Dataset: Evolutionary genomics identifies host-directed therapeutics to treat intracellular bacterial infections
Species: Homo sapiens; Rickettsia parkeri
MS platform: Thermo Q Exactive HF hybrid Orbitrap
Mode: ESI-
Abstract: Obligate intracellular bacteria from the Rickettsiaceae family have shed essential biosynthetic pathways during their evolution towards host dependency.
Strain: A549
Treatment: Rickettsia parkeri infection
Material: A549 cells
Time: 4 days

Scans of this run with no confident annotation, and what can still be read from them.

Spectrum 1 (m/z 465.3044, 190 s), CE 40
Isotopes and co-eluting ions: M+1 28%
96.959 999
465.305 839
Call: Ion formula probably C27H45O4S-.

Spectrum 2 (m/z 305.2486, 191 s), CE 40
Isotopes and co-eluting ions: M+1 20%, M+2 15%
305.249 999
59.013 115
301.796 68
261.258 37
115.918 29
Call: Ion formula probably C20H33O2-. A better scan would help confirm this.

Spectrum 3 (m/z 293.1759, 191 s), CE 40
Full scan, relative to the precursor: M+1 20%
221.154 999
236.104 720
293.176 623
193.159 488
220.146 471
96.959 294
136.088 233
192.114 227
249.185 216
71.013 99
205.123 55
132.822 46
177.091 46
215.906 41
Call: Precursor loses CO2 to 249.185.

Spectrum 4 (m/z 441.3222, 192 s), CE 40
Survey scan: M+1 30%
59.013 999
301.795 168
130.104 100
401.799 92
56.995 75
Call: Ion formula probably C25H45O6-. A better scan would help confirm this.

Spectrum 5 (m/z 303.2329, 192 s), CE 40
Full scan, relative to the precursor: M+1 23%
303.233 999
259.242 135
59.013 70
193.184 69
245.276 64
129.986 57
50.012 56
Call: Ion formula probably C20H31O2-. A better scan would help confirm this.

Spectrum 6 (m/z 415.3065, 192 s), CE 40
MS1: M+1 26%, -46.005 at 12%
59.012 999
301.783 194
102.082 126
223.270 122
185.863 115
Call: Ion formula probably C23H43O6-. A better scan would help confirm this.

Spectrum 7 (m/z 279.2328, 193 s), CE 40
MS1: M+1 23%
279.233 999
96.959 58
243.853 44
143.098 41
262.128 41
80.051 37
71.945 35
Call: Ion formula probably C18H31O2-. A better scan would help confirm this.

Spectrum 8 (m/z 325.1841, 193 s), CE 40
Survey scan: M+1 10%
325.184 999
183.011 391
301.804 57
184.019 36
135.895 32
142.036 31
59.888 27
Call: Tentatively 4-dodecan-3-ylbenzenesulfonic acid, CCCCCCCCCC(CC)c1ccc(S(=O)(=O)O)cc1 or a related isomer (C18H30O3S, [M-H]-). Likely class: Benzene and substituted derivatives. A better scan would help confirm this.
Fragment ions: 325.184 C18H29O3S- precursor | 183.011 C8H7O3S- (loss of C10H22)
Structure candidates for C18H30O3S [M-H]-, most likely first: 4-dodecan-3-ylbenzenesulfonic acid, CCCCCCCCCC(CC)c1ccc(S(=O)(=O)O)cc1 (0.22) | Dodecylbenzenesulfonic acid, CCCCCCCCCCCCc1ccc(S(=O)(=O)O)cc1 (0.07) | 4-dodecan-4-ylbenzenesulfonic acid, CCCCCCCCC(CCC)c1ccc(S(=O)(=O)O)cc1 (0.05) | 4-dodecan-6-ylbenzenesulfonic acid, CCCCCCC(CCCCC)c1ccc(S(=O)(=O)O)cc1 (0.05) | 4-dodecan-5-ylbenzenesulfonic acid, CCCCCCCC(CCCC)c1ccc(S(=O)(=O)O)cc1 (0.05) | none of these (0.56)

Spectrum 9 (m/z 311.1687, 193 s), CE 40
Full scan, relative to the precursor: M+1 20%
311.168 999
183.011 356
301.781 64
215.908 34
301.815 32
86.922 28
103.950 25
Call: Ion C17H27O3S-, likely [M-H]- of C17H28O3S; structure open. Likely class: Benzene and substituted derivatives. A better scan would help confirm this.
Fragment ions: 311.168 C17H27O3S- precursor | 183.011 C8H7O3S- (loss of C9H20)
Structure candidates for C17H28O3S [M-H]-, most likely first: 4-undecan-3-ylbenzenesulfonic acid, CCCCCCCCC(CC)c1ccc(S(=O)(=O)O)cc1 (0.12) | 4-undecan-6-ylbenzenesulfonic acid, CCCCCC(CCCCC)c1ccc(S(=O)(=O)O)cc1 (0.10) | C11-LAS, CCCCCCC(CCCC)c1ccc(S(=O)(=O)O)cc1 (0.06) | 4-undecan-2-ylbenzenesulfonic acid, CCCCCCCCCC(C)c1ccc(S(=O)(=O)O)cc1 (0.06) | none of these (0.66)

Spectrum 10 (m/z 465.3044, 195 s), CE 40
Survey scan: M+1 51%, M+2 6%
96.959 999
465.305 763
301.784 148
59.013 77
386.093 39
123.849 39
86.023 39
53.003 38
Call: Ion formula probably C27H45O4S-.

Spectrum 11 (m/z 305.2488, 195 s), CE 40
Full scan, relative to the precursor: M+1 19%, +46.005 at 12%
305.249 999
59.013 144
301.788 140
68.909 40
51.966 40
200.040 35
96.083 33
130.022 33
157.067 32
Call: Ion formula probably C20H33O2-. A better scan would help confirm this.

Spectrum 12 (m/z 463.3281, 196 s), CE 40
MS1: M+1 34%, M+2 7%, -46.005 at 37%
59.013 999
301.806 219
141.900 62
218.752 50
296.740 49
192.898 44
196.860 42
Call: Ion formula probably C24H47O8-. A better scan would help confirm this.

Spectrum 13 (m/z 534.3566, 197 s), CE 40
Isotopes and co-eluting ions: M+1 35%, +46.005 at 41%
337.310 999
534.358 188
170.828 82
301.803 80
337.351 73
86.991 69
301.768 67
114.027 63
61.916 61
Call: Ion formula probably C27H53NO7P-. Likely class: Glycerophospholipids. A better scan would help confirm this.
Fragment ions: 534.358 C27H53NO7P- precursor | 337.310 C22H41O2- (loss of C5H12NO5P)

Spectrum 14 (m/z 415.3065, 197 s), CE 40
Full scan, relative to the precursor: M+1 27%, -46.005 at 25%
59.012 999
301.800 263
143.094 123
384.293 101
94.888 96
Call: Ion formula probably C23H43O6-. A better scan would help confirm this.

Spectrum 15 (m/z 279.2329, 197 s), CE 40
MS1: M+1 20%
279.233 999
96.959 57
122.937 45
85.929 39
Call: Composition C18H31O2-; not identified further. A better scan would help confirm this.
